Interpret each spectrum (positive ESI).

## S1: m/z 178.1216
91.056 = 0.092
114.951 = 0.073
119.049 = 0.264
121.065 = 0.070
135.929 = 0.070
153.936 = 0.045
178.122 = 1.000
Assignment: Composition C11H16NO+; not identified further. A better scan would help confirm this. Confidence 0.95. Elutes at 11.8 min.
Annotated peaks: m/z 119.049 C8H7O+ loss of C3H9N; m/z 121.065 C8H9O+ loss of C3H7N; m/z 178.122 C11H16NO+ precursor

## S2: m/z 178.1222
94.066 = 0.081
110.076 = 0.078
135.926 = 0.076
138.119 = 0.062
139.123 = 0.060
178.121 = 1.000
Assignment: Best ion formula, uncertain: C11H16NO+. Elutes at 11.8 min.

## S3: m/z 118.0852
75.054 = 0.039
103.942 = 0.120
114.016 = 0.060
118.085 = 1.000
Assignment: Best ion formula, uncertain: C5H12NO2+. A better scan would help confirm this. Elutes at 12.0 min.

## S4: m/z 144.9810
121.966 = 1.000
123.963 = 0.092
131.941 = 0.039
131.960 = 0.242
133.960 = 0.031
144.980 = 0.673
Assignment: Reads as inorganic or metal-containing ion. Confidence 0.80. Elutes at 11.8 min.

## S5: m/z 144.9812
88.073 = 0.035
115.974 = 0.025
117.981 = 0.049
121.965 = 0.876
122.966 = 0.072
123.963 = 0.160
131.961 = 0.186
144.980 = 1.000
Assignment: Reads as inorganic or metal-containing ion. Confidence 0.80. Elutes at 12.4 min.

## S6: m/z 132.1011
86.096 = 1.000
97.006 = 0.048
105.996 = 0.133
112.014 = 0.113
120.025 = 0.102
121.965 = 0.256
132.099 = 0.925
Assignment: Mass differences fit CH2O2 to 86.096. Low-mass fragments fit 86.096 C5H12N+. Possible markers: 86.096 (leucine or isoleucine immonium). Candidate ion formulas, none certain: C6H14NO2+ (score 0.40, explains 36%). Elutes at 12.1 min.

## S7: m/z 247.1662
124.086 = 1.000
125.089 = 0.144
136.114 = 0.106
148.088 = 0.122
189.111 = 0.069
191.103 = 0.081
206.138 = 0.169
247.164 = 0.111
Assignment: Composition C12H19N6+; not identified further. A better scan would help confirm this. Confidence 0.97. Elutes at 12.4 min.
Annotated peaks: m/z 124.086 C6H10N3+; m/z 191.103 C8H11N6+ loss of C4H8; m/z 206.138 C10H16N5+ loss of C2H3N; m/z 247.164 C12H19N6+ precursor

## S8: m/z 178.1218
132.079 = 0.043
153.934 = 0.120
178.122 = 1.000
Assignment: Best ion formula, uncertain: C11H16NO+. A better scan would help confirm this. Elutes at 12.4 min.

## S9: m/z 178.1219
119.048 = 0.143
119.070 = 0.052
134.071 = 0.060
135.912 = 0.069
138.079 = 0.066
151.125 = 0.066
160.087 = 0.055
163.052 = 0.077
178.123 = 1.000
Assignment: Best ion formula, uncertain: C11H16NO+. Elutes at 12.5 min.

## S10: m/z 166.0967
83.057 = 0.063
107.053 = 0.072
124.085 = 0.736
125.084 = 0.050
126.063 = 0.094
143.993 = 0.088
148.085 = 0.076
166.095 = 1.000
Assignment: Mass differences fit H2O to 148.085, C2H2O to 124.085. Elutes at 12.4 min.

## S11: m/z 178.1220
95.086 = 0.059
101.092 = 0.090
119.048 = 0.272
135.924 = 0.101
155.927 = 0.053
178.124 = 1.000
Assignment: Mass differences fit C3H9N to 119.048. Low-mass fragments fit 95.086 C7H11+. Elutes at 12.4 min.

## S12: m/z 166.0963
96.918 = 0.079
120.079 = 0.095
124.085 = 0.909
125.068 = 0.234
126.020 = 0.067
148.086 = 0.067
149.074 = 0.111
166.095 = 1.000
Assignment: Best ion formula, uncertain: C8H12N3O+. A better scan would help confirm this. Elutes at 12.4 min.

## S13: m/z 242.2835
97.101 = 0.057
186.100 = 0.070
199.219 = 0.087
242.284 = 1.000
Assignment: Composition C16H36N+; not identified further. Elutes at 11.9 min.

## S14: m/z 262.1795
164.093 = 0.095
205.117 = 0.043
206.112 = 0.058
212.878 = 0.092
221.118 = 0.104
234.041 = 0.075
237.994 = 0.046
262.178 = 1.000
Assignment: Best ion formula, uncertain: C16H24NO2+. A better scan would help confirm this. Elutes at 12.0 min.

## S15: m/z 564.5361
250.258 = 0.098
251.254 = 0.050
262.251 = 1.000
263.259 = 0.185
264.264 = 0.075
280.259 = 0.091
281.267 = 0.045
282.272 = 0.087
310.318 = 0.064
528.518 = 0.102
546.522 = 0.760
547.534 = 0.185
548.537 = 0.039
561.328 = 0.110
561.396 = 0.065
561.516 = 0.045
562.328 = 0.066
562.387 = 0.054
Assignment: C36H70NO3+; most likely C36H69NO3 as [M+H]+. No structure assigned. A better scan would help confirm this. Confidence 0.75. Elutes at 12.5 min.
Annotated peaks: m/z 262.251 C18H32N+; m/z 546.522 C36H68NO2+ loss of H2O

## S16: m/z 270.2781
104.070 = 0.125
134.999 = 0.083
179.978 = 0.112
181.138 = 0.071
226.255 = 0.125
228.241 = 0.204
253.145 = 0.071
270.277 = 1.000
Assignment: Composition C17H36NO+; not identified further. A better scan would help confirm this. Elutes at 12.1 min.

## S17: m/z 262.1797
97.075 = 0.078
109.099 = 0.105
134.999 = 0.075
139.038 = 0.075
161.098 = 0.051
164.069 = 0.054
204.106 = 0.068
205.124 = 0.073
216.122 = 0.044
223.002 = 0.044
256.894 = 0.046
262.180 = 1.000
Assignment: Composition C16H24NO2+; not identified further. A better scan would help confirm this. Elutes at 11.9 min.

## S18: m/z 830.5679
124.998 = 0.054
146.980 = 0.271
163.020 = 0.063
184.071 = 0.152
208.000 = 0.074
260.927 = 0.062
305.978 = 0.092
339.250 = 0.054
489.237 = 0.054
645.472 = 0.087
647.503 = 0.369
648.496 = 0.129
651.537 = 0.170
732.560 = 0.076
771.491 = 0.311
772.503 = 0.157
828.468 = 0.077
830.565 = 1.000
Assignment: Tentatively the lipid PC 40:8 (C48H80NO8P, [M+H]+). Confidence 0.56. Elutes at 12.1 min.
Annotated peaks: m/z 184.071 C5H15NO4P+; m/z 208.000 C5H7NO6P+; m/z 339.250 C20H35O4+; m/z 489.237 C27H38O6P+; m/z 771.491 C45H72O8P+ loss of C3H9N; m/z 772.503 C45H73O8P+•; m/z 830.565 C48H81NO8P+ precursor

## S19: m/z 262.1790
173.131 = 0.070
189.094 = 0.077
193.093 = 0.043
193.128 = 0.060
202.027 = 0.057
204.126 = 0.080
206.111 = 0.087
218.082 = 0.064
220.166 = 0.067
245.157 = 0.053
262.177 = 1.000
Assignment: Best ion formula, uncertain: C16H24NO2+. Elutes at 11.8 min.

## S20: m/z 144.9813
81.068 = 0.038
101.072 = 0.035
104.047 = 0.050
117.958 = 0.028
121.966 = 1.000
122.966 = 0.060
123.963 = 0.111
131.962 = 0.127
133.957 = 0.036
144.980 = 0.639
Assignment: Reads as inorganic or metal-containing ion. Confidence 0.80. Elutes at 11.8 min.

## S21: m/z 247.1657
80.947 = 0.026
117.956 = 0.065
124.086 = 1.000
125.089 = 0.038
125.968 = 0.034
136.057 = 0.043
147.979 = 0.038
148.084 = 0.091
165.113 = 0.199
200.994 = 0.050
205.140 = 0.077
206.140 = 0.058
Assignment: Best ion formula, uncertain: C12H19N6+. A better scan would help confirm this. Confidence 0.90. Elutes at 11.8 min.
Annotated peaks: m/z 124.086 C6H10N3+; m/z 165.113 C8H13N4+ loss of C4H6N2; m/z 206.140 C10H16N5+ loss of C2H3N

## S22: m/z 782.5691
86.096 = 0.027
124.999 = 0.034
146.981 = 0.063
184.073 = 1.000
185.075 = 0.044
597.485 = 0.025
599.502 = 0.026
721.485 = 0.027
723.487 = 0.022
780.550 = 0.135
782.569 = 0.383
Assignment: Best ion formula, uncertain: C44H81NO8P+. Likely class: Glycerophospholipids. Confidence 0.70. Elutes at 12.2 min.
Annotated peaks: m/z 184.073 C5H15NO4P+; m/z 782.569 C44H81NO8P+ precursor

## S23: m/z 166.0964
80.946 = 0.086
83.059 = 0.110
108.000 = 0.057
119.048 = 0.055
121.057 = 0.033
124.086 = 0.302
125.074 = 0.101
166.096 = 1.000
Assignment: Best ion formula, uncertain: C8H12N3O+. A better scan would help confirm this. Elutes at 12.4 min.

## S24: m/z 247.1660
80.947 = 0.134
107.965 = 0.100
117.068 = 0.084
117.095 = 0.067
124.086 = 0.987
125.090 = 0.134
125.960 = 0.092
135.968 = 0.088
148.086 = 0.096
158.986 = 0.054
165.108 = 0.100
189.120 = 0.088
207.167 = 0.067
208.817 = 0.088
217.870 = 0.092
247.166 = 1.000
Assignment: Composition C12H19N6+; not identified further. A better scan would help confirm this. Confidence 0.97. Elutes at 12.4 min.
Annotated peaks: m/z 124.086 C6H10N3+; m/z 148.086 C8H10N3+ loss of C4H9N3; m/z 247.166 C12H19N6+ precursor

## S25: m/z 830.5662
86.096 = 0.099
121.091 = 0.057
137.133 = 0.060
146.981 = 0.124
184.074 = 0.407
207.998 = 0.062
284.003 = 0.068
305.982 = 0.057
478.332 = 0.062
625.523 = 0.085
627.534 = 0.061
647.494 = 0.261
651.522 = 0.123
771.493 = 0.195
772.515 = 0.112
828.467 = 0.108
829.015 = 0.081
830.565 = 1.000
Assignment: Best ion formula, uncertain: C48H81NO8P+. Likely class: Glycerophospholipids. Confidence 0.74. Elutes at 12.1 min.
Annotated peaks: m/z 86.096 C5H12N+; m/z 184.074 C12H10NO+; m/z 771.493 C45H72O8P+ loss of C3H9N; m/z 830.565 C48H81NO8P+ precursor

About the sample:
Source: Mus musculus
Mass spectrometer: maXis
Health: autism spectrum disorder model
Title: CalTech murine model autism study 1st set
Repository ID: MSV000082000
